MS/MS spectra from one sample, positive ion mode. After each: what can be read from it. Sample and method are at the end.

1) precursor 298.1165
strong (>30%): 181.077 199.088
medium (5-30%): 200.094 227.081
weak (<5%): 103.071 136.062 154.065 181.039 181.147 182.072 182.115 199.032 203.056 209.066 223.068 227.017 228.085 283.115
Ion formula probably C16H16N3O3+. Estimated probability 0.69. It comes off at 214 s.
Chance of each structure for C16H15N3O3 [M+H]+: Cc1nc(C(=O)NC(C)C(=O)O)cc2c1[nH]c1ccccc12, p=0.48; something else, p=0.52
Assigned peaks: 181.077 = C12H9N2+; 199.088 = C12H11N2O+ (C4H5NO2 lost); 227.081 = C13H11N2O2+ (C3H5NO lost)

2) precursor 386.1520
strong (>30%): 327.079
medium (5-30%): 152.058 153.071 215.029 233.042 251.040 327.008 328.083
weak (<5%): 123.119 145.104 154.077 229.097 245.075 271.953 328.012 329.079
Ion formula probably C21H25NO4P+. Estimated probability 0.64. It comes off at 375 s.
Assigned peaks: 327.079 = C18H16O4P+ (C3H9N lost)

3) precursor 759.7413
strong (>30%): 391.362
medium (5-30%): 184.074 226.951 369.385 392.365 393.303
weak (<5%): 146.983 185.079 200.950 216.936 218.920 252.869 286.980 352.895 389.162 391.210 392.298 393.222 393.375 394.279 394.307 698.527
[2M+Na]+ of C23H48N2O; probably 1-decyl-3-dodecylurea, CCCCCCCCCCCCNC(=O)NCCCCCCCCCC or a near isomer. Likely class: Organic carbonic acids and derivatives. Another ion of the same compound would help confirm this. Estimated probability 0.73. It comes off at 495 s.
Assigned peaks: 369.385 = C23H49N2O+; 391.362 = C23H48N2NaO+

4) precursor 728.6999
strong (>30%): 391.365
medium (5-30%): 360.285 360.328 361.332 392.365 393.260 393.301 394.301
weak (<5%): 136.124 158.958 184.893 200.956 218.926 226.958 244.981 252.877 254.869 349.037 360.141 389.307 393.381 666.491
Tentative formulas, best first: C47H90N3O2+, score 0.39. It comes off at 497 s.

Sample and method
Source given for the study: animalia
Acquired on: maXis
Preparation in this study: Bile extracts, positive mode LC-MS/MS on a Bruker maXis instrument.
Material: feces
Method: positive mode LC-MS/MS, maXis
Study: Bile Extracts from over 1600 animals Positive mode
Tags: Bile Acids, Animals, Bile Salts
